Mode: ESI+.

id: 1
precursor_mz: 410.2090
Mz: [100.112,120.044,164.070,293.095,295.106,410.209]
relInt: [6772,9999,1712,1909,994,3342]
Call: Tentative formulas, best first: C28H28NO2+, score 0.63; C20H32N3O4S+, score 0.19. Top candidate: [M+H]+ of C28H27NO2. If C28H28NO2+: main product ions: 293.095 C22H13O+, 164.070 C9H10NO2+, 100.112 C6H14N+. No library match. tR 276 s.

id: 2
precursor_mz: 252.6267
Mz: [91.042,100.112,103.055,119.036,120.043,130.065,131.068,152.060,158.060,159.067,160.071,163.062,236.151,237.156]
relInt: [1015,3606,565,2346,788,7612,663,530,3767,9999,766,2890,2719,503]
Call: No confident formula. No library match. tR 279 s.

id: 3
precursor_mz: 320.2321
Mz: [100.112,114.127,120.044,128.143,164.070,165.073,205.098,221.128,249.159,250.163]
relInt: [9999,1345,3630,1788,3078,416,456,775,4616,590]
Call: Fragments with one fitting formula: 128.143 C8H18N+, 114.127 C7H16N+, 100.112 C6H14N+. Tentative formulas, best first: C18H30N3O2+, score 0.38. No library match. tR 273 s.

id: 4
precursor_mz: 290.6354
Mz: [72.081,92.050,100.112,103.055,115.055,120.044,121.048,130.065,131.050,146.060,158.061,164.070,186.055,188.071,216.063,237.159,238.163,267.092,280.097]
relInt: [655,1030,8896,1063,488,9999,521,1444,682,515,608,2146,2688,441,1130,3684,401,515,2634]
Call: Fragments with one fitting formula: 72.081 C4H10N+. No confident formula. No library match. tR 258 s.

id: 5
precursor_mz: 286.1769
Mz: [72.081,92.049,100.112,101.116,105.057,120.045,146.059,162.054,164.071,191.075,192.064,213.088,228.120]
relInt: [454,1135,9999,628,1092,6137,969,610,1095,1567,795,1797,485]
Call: Likely Butetamate, CCC(C(=O)OCCN(CC)CC)c1ccccc1 (C16H25NO2, [M+Na]+). Confidence 0.84. tR 272 s.
Assigned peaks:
72.081 C4H10N+
92.049 C6H6N+
100.112 C6H14N+
146.059 C9H8NO+
164.071 C9H10NO2+
213.088 C12H14NaO2+ (C4H11N lost)

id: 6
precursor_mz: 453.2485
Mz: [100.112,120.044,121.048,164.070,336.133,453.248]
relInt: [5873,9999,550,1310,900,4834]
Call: Fragments with one fitting formula: 100.112 C6H14N+. Tentative formulas, best first: C25H33N4O4+, score 0.09. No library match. tR 262 s.

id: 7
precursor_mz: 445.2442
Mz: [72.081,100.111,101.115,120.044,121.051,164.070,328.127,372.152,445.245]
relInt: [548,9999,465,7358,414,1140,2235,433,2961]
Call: Fragments with one fitting formula: 100.111 C6H14N+, 72.081 C4H10N+. No confident formula. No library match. tR 261 s.

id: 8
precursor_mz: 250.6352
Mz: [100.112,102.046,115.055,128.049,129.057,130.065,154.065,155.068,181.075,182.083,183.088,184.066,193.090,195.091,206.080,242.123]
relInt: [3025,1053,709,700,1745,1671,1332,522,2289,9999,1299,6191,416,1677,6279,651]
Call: No confident formula. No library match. tR 271 s.

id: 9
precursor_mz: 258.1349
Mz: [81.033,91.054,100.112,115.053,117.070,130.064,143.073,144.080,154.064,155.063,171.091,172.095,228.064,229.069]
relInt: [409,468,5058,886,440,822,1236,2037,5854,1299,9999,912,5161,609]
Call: Fragments with one fitting formula: 100.112 C6H14N+. No confident formula. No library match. tR 266 s.

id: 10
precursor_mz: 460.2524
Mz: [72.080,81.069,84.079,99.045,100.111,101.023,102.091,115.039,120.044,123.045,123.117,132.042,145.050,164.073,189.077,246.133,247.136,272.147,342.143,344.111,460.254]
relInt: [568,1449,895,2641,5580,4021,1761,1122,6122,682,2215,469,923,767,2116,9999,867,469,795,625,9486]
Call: Fragments with one fitting formula: 123.117 C9H15+, 115.039 C5H7O3+, 101.023 C4H5O3+, 100.111 C6H14N+, 84.079 C5H10N+, 81.069 C6H9+, 72.080 C4H10N+. No confident formula. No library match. tR 268 s.

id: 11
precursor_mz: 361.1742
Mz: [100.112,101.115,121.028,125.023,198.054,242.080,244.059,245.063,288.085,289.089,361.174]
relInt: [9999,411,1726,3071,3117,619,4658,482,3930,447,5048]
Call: Tentative formulas, best first: C19H25N2O5+, score 0.56. Top candidate: [M+H]+ of C19H24N2O5. If C19H25N2O5+: fragments: 288.085 C15H14NO5+, 244.059 C13H10NO4+, 242.080 C14H12NO3+, 198.054 C12H8NO2+, 125.023 C6H5O3+, 121.028 C7H5O2+, 100.112 C6H14N+. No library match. tR 263 s.

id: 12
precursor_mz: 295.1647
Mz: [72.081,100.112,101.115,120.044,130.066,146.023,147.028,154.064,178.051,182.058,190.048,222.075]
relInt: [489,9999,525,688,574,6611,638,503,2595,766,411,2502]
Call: Ion formula probably C15H23N2O4+. Confidence 0.51. tR 257 s.
Assigned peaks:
72.081 C4H10N+
100.112 C6H14N+
154.064 C11H8N+
182.058 C12H8NO+
222.075 C11H12NO4+ (C4H11N lost)
Structure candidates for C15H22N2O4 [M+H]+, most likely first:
2-(diethylamino)ethyl 4-(methoxycarbonylamino)benzoate, CCN(CC)CCOC(=O)c1ccc(NC(=O)OC)cc1 9%
CCN(CC)CCOC(=O)c1ccc(O)c(NC(C)=O)c1 (in silico) 9%
other 82%

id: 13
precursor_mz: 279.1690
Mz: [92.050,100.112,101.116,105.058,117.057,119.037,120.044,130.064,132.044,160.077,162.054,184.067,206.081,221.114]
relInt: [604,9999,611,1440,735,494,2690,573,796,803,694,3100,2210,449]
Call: [M+H]+ of C15H22N2O3; a weak lead is 2-(diethylamino)ethyl 4-acetamidobenzoate, CCN(CC)CCOC(=O)c1ccc(NC(C)=O)cc1 or something close to it. Class: Benzene and substituted derivatives. Confidence 0.52. tR 275 s.
Assigned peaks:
92.050 C6H6N+
100.112 C6H14N+
130.064 C9H8N+
132.044 C8H6NO+
162.054 C9H8NO2+
206.081 C11H12NO3+ (C4H11N lost)
221.114 C13H17O3+ (C2H6N2 lost)
Structure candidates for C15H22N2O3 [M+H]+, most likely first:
2-(diethylamino)ethyl 4-acetamidobenzoate, CCN(CC)CCOC(=O)c1ccc(NC(C)=O)cc1 44%
other 56%

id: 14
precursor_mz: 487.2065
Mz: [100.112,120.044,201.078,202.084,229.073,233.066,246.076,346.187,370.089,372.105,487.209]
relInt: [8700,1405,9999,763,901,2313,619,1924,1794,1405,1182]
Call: Losses from the precursor: C2H8NO4P to 346.187. Fragments with one fitting formula: 100.112 C6H14N+. Tentative formulas, best first: C25H31N2O8+, score 0.09. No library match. tR 279 s.

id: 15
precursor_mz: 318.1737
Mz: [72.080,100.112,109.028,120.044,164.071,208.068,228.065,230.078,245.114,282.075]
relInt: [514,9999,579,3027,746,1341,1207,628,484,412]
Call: Fragments with one fitting formula: 100.112 C6H14N+, 72.080 C4H10N+. No confident formula. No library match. tR 271 s.

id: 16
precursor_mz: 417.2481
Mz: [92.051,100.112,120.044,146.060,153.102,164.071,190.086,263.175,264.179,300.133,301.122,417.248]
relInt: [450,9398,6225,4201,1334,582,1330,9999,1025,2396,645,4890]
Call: Fragments with one fitting formula: 100.112 C6H14N+. Tentative formulas, best first: C22H33N4O4+, score 0.09. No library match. tR 259 s.

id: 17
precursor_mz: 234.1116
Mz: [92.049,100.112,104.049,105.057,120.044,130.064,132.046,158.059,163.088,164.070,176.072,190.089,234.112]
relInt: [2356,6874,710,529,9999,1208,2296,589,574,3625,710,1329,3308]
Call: Ion C13H16NO3+, likely [M+H]+ of C13H15NO3; structure open. Confidence 0.79. tR 268 s.
Assigned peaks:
92.049 C6H6N+
104.049 C7H6N+
130.064 C9H8N+
158.059 C10H8NO+ (C3H8O2 lost)
164.070 C9H10NO2+ (C4H6O lost)
234.112 C13H16NO3+ precursor
Structure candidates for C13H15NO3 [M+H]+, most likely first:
ethyl 4-(cyclopropanecarbonylamino)benzoate, CCOC(=O)c1ccc(NC(=O)C2CC2)cc1 9%
2-[(2,2-dimethylbut-3-enoyl)amino]benzoic acid, C=CC(C)(C)C(=O)Nc1ccccc1C(=O)O 4%
other 87%

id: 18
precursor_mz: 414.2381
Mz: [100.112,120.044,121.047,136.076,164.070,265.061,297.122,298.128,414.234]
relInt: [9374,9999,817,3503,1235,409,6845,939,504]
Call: Fragments with one fitting formula: 136.076 C8H10NO+, 100.112 C6H14N+. Commonly read as 136.076 (tyrosine immonium), though other structures fit. Tentative formulas, best first: C23H32N3O4+, score 0.10. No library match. tR 262 s.

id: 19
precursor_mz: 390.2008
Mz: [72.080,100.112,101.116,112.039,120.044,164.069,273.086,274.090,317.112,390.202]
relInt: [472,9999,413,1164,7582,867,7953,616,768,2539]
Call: Ion formula probably C20H28N3O5+. This ion alone may not settle the call. Confidence 0.89. tR 258 s.
Assigned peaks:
72.080 C4H10N+
100.112 C6H14N+
112.039 C5H6NO2+
164.069 C9H10NO2+
273.086 C14H13N2O4+
317.112 C16H17N2O5+ (C4H11N lost)
390.202 C20H28N3O5+ precursor

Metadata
MS platform: ESI-qQTOF Impact II
This injection: medium: A1 medium; run type: medium control
Study: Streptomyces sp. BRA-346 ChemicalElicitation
